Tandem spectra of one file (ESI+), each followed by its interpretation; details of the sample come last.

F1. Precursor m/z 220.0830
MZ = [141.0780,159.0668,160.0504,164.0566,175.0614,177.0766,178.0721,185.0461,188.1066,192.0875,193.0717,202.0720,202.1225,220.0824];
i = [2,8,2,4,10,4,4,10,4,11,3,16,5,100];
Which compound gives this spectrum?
Tentatively 2-amino-6-propanoyl-3H-pteridin-4-one, CCC(=O)c1cnc2nc(N)[nH]c(=O)c2n1 or a related isomer (C9H9N5O2, [M+H]+). Likely class: Pteridines and derivatives. Confidence 0.69. Elutes at 2.6 min.
Possible structures for C9H9N5O2 [M+H]+ (probability): 2-amino-6-propanoyl-3H-pteridin-4-one, CCC(=O)c1cnc2nc(N)[nH]c(=O)c2n1: 0.45; Nc1nc2n[nH]c(CC#CCO)c2c(=O)[nH]1: 0.07; not listed: 0.48
Annotated peaks: m/z 159.0668 C8H7N4+ loss of CH3NO2; m/z 160.0504 C8H6N3O+ loss of CH4N2O; m/z 164.0566 C6H6N5O+ loss of C3H4O; m/z 175.0614 C8H7N4O+ loss of CH3NO; m/z 178.0721 C7H8N5O+ loss of C2H2O; m/z 185.0461 C9H5N4O+ loss of H2O + NH3; m/z 193.0717 C8H9N4O2+ loss of HCN; m/z 202.0720 C9H8N5O+ loss of H2O; m/z 220.0824 precursor

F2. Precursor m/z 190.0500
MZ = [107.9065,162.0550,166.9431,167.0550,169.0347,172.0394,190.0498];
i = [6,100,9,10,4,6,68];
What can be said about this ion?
Best ion formula, uncertain: C10H8NO3+. The call may need more than this one scan. Confidence 0.84. Elutes at 2.6 min.
Possible structures for C10H7NO3 [M+H]+ (probability): Kynurenic acid, O=C(O)c1cc(=O)c2ccccc2[nH]1: 0.38; 8-hydroxy-2-quinolinecarboxylic acid, O=C(O)c1ccc2cccc(O)c2n1: 0.04; not listed: 0.58
Annotated peaks: m/z 162.0550 C9H8NO2+ loss of CO; m/z 172.0394 C10H6NO2+ loss of H2O; m/z 190.0498 precursor

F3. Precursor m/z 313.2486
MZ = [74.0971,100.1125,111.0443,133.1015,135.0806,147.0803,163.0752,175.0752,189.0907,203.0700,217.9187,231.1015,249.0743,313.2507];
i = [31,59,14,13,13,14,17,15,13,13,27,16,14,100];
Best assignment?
Ion C17H33N2O3+, likely [M+H]+ of C17H32N2O3; structure open. Likely class: Fatty Acyls. This scan alone may not settle the call. Confidence 0.82. Elutes at 2.6 min.
Possible structures for C17H32N2O3 [M+H]+ (probability): O=C(O)CCCCC(=O)NCCCCCCNC1CCCC1 (in silico): 0.16; not listed: 0.84
Annotated peaks: m/z 74.0971 C4H12N+; m/z 100.1125 C6H14N+; m/z 111.0443 C6H7O2+; m/z 133.1015 C10H13+; m/z 135.0806 C9H11O+; m/z 147.0803 C10H11O+; m/z 163.0752 C10H11O2+; m/z 313.2507 precursor

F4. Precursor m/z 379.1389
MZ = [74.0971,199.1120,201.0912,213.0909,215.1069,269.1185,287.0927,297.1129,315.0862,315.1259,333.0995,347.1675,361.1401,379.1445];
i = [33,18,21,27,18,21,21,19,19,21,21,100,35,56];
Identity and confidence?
Small ions: 74.0971 C4H12N+. Elutes at 2.7 min.

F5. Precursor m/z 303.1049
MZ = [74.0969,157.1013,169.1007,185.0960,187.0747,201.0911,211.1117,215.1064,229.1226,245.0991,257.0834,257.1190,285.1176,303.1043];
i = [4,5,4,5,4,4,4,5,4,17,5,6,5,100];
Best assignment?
The ion is C11H20NaO8+. This ion alone may not settle the call. Elutes at 2.7 min.

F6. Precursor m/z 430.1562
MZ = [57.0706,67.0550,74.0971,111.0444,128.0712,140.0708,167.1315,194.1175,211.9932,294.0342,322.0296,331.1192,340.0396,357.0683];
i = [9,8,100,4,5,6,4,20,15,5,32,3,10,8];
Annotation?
Small ions: 140.0708 C7H10NO2+, 128.0712 C6H10NO2+, 74.0971 C4H12N+, 57.0706 C4H9+. Elutes at 2.8 min.

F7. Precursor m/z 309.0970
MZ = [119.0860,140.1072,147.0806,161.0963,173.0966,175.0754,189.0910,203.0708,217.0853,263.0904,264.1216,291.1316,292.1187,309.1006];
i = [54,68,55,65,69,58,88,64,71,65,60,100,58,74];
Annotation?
Ion C15H17O7+, likely [M+H]+ of C15H16O7; structure open. Confidence 0.90. Elutes at 2.8 min.
Annotated peaks: m/z 119.0860 C9H11+; m/z 147.0806 C10H11O+; m/z 161.0963 C11H13O+; m/z 173.0966 C12H13O+; m/z 175.0754 C11H11O2+; m/z 189.0910 C12H13O2+; m/z 203.0708 C12H11O3+; m/z 309.1006 precursor

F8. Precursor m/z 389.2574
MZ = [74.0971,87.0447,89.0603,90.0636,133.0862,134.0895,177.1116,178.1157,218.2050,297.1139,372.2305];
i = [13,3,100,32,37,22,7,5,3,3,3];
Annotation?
[M+NH4]+ of C16H34O9, probably Octaethylene glycol, OCCOCCOCCOCCOCCOCCOCCOCCO. Likely class: Organooxygen compounds. The selected precursor is its M+1 isotope peak. Confidence 0.85. Elutes at 2.8 min.

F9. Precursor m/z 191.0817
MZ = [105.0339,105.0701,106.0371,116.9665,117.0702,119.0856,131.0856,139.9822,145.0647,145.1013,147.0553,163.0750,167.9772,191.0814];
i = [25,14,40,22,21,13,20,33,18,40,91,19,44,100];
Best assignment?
Best ion formula, uncertain: C10H11N2O2+. Elutes at 2.9 min.

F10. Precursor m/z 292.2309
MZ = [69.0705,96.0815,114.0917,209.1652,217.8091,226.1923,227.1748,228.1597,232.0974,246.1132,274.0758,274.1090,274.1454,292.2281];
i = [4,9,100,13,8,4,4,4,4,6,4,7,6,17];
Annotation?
Candidate ion formulas, none certain: C15H34NO2S+, score 0.14. Elutes at 3.0 min.

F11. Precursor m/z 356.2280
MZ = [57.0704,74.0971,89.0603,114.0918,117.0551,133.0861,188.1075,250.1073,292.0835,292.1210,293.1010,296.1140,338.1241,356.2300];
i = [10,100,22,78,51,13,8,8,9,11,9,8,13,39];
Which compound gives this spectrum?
Best ion formula, uncertain: C15H34NO8+. The call may need more than this one scan. Confidence 0.78. Elutes at 3.0 min.
Annotated peaks: m/z 57.0704 C4H9+; m/z 89.0603 C4H9O2+; m/z 117.0551 C5H9O3+; m/z 133.0861 C6H13O3+; m/z 188.1075 C12H14NO+; m/z 356.2300 precursor

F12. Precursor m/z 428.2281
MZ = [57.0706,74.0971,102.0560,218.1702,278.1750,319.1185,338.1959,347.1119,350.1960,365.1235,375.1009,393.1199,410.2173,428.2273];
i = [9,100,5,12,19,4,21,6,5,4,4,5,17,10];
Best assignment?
Best ion formula, uncertain: C21H34NO8+. Confidence 0.61. Elutes at 3.0 min.
Annotated peaks: m/z 57.0706 C4H9+; m/z 74.0971 C4H12N+; m/z 102.0560 C4H8NO2+; m/z 278.1750 C16H24NO3+; m/z 428.2273 precursor

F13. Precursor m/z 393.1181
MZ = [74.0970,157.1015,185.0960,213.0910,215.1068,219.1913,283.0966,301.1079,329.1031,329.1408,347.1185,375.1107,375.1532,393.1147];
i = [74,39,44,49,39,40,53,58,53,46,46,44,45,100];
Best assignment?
Ion C19H21O9+, likely [M+H]+ of C19H20O9; structure open. Confidence 0.79. Elutes at 3.0 min.
Annotated peaks: m/z 157.1015 C12H13+; m/z 185.0960 C13H13O+; m/z 213.0910 C14H13O2+; m/z 215.1068 C14H15O2+; m/z 283.0966 C17H15O4+; m/z 301.1079 C17H17O5+ loss of C2H4O4; m/z 329.1031 C18H17O6+ loss of CH2O2 + H2O; m/z 393.1147 precursor

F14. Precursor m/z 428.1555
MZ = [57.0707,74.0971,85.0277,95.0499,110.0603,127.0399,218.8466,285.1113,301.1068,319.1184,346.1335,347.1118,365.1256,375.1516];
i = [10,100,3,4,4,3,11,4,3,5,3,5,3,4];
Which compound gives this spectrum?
Best ion formula, uncertain: C19H26NO10+. This ion alone may not settle the call. Confidence 0.89. Elutes at 3.0 min.
Annotated peaks: m/z 57.0707 C4H9+; m/z 319.1184 C17H19O6+

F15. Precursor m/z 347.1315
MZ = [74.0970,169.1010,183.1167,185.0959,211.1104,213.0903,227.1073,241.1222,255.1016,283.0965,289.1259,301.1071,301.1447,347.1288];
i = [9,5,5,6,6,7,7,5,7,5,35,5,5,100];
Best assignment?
Small ions: 74.0970 C4H12N+. Elutes at 3.1 min.

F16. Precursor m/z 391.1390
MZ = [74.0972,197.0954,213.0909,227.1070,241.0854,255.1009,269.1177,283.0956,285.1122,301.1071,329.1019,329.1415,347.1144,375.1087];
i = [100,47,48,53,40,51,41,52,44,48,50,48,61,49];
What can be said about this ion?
Ion C20H23O8+, likely [M+H]+ of C20H22O8; structure open. Confidence 0.76. Elutes at 3.1 min.
Annotated peaks: m/z 213.0909 C14H13O2+; m/z 227.1070 C15H15O2+; m/z 269.1177 C17H17O3+; m/z 285.1122 C17H17O4+; m/z 301.1071 C17H17O5+ loss of C3H6O3; m/z 347.1144 C18H19O7+ loss of C2H4O; m/z 375.1087 C19H19O8+ loss of CH4

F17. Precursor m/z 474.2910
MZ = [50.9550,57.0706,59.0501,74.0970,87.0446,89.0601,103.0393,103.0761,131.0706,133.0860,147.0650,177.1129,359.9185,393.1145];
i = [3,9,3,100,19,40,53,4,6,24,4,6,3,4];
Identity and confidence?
Best ion formula, uncertain: C20H44NO11+. Confidence 0.82. Elutes at 3.2 min.
Annotated peaks: m/z 57.0706 C4H9+; m/z 87.0446 C4H7O2+; m/z 89.0601 C4H9O2+; m/z 103.0393 C4H7O3+; m/z 131.0706 C6H11O3+; m/z 133.0860 C6H13O3+; m/z 147.0650 C6H11O4+; m/z 177.1129 C8H17O4+

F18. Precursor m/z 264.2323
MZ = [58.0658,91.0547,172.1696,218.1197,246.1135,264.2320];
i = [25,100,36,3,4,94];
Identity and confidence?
Ion C17H30NO+, likely [M]+ of C17H30NO; structure open. Confidence 0.85. Elutes at 3.7 min.
Possible structures for C17H30NO [M]+ (probability): C[N+](C)(CCCCCCCCO)Cc1ccccc1 (in silico): 0.23; not listed: 0.77
Annotated peaks: m/z 58.0658 C3H8N+; m/z 91.0547 C7H7+; m/z 172.1696 C10H22NO+ loss of C7H8; m/z 264.2320 precursor

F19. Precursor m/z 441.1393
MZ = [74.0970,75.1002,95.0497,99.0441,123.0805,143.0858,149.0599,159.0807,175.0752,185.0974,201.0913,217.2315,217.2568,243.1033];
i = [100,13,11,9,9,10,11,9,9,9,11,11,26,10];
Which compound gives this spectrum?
Small ions: 143.0858 C11H11+, 123.0805 C8H11O+, 99.0441 C5H7O2+, 95.0497 C6H7O+, 74.0970 C4H12N+. Elutes at 3.7 min.

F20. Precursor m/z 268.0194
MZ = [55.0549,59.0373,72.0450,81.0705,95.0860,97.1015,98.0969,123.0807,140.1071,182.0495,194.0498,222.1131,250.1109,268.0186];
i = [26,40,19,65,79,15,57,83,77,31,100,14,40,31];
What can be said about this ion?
Candidate ion formulas, none certain: C12H11ClNO2S+, score 0.88. Top candidate: [M+H]+ of C12H10ClNO2S. Under C12H11ClNO2S+: main product ions: 81.0705 C6H9+, 72.0450 C3H6NO+, 55.0549 C4H7+. Elutes at 3.8 min.

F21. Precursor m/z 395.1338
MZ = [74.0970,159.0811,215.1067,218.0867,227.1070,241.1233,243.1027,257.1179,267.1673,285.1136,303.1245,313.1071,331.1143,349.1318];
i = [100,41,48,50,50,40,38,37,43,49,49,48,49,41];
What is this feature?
Ion C19H23O9+, likely [M+H]+ of C19H22O9; structure open. Confidence 0.80. Elutes at 3.9 min.
Annotated peaks: m/z 159.0811 C11H11O+; m/z 215.1067 C14H15O2+; m/z 227.1070 C15H15O2+; m/z 241.1233 C16H17O2+; m/z 243.1027 C15H15O3+; m/z 257.1179 C16H17O3+; m/z 285.1136 C17H17O4+; m/z 303.1245 C17H19O5+ loss of C2H4O4; m/z 313.1071 C18H17O5+ loss of CH6O4

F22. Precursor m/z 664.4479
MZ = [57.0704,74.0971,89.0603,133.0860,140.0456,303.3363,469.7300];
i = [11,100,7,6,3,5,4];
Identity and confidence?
Small ions: 133.0860 C6H13O3+, 89.0603 C4H9O2+, 74.0971 C4H12N+, 57.0704 C4H9+. Elutes at 3.9 min.

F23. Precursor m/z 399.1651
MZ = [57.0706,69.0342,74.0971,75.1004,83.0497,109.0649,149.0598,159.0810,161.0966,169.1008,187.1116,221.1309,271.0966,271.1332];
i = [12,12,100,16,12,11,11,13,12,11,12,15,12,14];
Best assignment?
The ion is C19H27O9+. This ion alone may not settle the call. Confidence 0.93. Elutes at 3.9 min.
Annotated peaks: m/z 57.0706 C4H9+; m/z 69.0342 C4H5O+; m/z 83.0497 C5H7O+; m/z 109.0649 C7H9O+; m/z 149.0598 C9H9O2+; m/z 159.0810 C11H11O+; m/z 161.0966 C11H13O+; m/z 169.1008 C13H13+; m/z 187.1116 C13H15O+; m/z 271.0966 C16H15O4+; m/z 271.1332 C17H19O3+

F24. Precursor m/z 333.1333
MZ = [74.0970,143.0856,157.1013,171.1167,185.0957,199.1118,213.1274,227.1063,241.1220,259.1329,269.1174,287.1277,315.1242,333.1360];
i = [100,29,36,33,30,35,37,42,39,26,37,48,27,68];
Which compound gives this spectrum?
Ion C18H21O6+, likely [M+H]+ of C18H20O6; structure open. Confidence 0.93. Elutes at 4.0 min.
Annotated peaks: m/z 143.0856 C11H11+; m/z 157.1013 C12H13+; m/z 171.1167 C13H15+; m/z 185.0957 C13H13O+; m/z 199.1118 C14H15O+; m/z 213.1274 C15H17O+; m/z 259.1329 C16H19O3+ loss of C2H2O3; m/z 269.1174 C17H17O3+ loss of CH2O2 + H2O; m/z 287.1277 C17H19O4+ loss of CH2O2; m/z 315.1242 C18H19O5+ loss of H2O; m/z 333.1360 precursor

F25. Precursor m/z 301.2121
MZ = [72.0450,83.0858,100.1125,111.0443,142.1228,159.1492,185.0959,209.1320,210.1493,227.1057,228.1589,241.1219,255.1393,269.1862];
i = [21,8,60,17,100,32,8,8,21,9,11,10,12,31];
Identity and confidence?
Ion C15H29N2O4+, likely [M+H]+ of C15H28N2O4; structure open. Confidence 0.85. Elutes at 4.2 min.
Possible structures for C15H28N2O4 [M+H]+ (probability): CC(=O)NCCCCCCNC(=O)CCCCCC(=O)O (in silico): 0.13; not listed: 0.87
Annotated peaks: m/z 72.0450 C3H6NO+; m/z 83.0858 C6H11+; m/z 100.1125 C6H14N+; m/z 111.0443 C6H7O2+; m/z 142.1228 C8H16NO+; m/z 159.1492 C8H19N2O+; m/z 210.1493 C12H20NO2+ loss of C3H9NO2; m/z 269.1862 C14H25N2O3+ loss of CH4O

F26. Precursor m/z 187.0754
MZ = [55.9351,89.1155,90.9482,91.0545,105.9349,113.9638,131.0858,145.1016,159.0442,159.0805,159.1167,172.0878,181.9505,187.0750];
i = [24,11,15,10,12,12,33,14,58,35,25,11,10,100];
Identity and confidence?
The ion is C12H11O2+. Elutes at 4.4 min.

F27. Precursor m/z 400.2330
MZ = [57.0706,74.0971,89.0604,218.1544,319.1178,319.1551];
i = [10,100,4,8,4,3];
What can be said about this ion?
Best ion formula, uncertain: C20H34NO7+. This ion alone may not settle the call. Confidence 0.82. Elutes at 4.4 min.
Annotated peaks: m/z 57.0706 C4H9+; m/z 74.0971 C4H12N+; m/z 218.1544 C14H20NO+

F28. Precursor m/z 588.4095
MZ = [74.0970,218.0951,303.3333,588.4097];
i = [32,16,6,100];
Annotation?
Ion C30H55N5NaO5+, likely [M+Na]+ of C30H55N5O5; structure open. This ion alone may not settle the call. Confidence 0.89. Elutes at 4.5 min.
Annotated peaks: m/z 74.0970 C4H12N+; m/z 588.4097 precursor

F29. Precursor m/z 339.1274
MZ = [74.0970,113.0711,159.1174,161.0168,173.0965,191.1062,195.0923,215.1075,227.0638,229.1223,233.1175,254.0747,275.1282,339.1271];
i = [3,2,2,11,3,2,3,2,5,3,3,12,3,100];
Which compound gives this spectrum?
Candidate ion formulas, none certain: C18H19N4OS+, score 0.59. Top candidate: [M+H]+ of C18H18N4OS. Under C18H19N4OS+: main product ions: 254.0747 C14H12N3S+, 227.0638 C13H11N2S+, 195.0923 C13H11N2+, 173.0965 C12H13O+, 161.0168 C8H5N2S+, 159.1174 C12H15+, 113.0711 C5H9N2O+, 74.0970 C4H12N+. Elutes at 4.5 min.

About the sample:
Source given for the study: environmental samples
MS platform: Q Exactive HF
Preparation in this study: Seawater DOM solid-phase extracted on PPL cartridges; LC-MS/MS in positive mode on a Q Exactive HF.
Material: seawater dissolved organic matter
Extract: PPL solid-phase extraction
Setting: incubation experiment E1
Method: LC-MS/MS positive mode, Q Exactive HF
Data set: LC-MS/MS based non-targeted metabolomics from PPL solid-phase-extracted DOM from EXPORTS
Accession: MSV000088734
